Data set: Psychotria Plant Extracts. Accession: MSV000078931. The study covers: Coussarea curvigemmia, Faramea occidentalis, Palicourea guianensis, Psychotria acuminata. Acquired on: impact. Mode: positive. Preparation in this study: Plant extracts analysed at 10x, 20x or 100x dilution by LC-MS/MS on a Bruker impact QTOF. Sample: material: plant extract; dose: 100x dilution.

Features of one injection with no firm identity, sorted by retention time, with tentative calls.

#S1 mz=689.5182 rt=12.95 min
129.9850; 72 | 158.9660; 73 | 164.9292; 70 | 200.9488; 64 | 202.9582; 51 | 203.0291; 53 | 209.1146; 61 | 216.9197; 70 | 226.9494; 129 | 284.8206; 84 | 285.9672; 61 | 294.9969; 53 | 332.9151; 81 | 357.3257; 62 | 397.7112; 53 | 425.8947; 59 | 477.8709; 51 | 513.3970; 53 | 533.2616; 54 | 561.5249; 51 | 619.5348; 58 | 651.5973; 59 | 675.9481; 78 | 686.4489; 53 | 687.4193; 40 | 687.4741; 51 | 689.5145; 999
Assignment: Likely inorganic or metal-containing ion. (p = 0.65)

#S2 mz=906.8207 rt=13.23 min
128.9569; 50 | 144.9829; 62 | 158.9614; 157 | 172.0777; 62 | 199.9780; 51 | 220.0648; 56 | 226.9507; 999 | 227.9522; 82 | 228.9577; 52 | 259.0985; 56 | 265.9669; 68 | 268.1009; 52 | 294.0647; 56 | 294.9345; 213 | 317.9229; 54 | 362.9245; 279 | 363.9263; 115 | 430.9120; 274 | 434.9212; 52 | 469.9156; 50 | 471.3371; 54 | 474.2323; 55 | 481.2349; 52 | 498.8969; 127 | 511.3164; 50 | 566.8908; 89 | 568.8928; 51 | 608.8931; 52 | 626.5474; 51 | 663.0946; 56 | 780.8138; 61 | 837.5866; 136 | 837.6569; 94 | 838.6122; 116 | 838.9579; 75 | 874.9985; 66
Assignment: Likely salt cluster ion: C13H13O26Na14+. This scan alone may not settle the call. (p = 0.80)

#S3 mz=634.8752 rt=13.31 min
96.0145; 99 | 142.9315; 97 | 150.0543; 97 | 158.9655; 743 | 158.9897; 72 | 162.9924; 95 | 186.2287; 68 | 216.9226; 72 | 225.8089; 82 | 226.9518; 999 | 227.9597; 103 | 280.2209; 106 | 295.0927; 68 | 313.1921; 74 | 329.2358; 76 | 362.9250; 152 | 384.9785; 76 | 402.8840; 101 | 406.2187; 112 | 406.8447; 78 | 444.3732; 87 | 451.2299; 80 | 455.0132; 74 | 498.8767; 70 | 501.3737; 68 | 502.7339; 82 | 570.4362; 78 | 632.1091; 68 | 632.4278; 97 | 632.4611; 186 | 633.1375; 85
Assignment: Likely inorganic or metal-containing ion. This scan alone may not settle the call. (p = 0.77)

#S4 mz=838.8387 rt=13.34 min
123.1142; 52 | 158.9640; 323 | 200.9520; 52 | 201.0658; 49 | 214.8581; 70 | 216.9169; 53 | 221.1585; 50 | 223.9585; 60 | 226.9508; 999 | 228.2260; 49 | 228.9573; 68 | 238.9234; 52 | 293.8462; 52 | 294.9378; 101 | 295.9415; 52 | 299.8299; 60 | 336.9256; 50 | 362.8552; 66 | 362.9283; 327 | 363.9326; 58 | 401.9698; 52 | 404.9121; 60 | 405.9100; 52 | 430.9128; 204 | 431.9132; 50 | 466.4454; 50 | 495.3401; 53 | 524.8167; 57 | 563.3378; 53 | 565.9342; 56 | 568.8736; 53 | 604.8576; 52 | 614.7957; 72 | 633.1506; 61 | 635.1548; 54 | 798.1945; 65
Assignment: Likely salt cluster ion: C9H8O17F12P2Na7+. This scan alone may not settle the call. (p = 0.72)
